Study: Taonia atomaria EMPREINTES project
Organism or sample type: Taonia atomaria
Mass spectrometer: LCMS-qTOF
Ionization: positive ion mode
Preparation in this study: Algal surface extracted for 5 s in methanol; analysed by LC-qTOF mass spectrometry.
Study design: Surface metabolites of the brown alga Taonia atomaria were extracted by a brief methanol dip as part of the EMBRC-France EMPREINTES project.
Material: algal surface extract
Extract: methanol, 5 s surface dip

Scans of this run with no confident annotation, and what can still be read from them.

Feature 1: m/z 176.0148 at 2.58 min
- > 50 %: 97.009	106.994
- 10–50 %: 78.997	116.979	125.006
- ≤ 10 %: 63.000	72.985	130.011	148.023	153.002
Likely calcium adduct ion: CaC8H8O2+. Estimated probability 0.65.

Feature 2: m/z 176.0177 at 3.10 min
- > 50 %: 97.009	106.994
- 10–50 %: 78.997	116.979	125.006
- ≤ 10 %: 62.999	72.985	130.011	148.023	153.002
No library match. Ranked ion formulas (unconfirmed): C6H10NOS2+ 0.12.

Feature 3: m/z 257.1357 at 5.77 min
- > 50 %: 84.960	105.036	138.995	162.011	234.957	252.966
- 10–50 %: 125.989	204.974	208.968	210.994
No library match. Formula: undetermined.

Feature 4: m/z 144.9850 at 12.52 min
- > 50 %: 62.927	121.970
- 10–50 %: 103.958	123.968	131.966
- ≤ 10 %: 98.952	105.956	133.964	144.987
Reads as inorganic or metal-containing ion. Estimated probability 0.80.

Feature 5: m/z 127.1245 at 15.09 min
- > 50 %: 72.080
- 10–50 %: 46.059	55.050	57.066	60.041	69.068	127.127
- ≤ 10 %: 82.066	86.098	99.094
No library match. Formula: undetermined. Small ions: 82.066 C5H8N+.
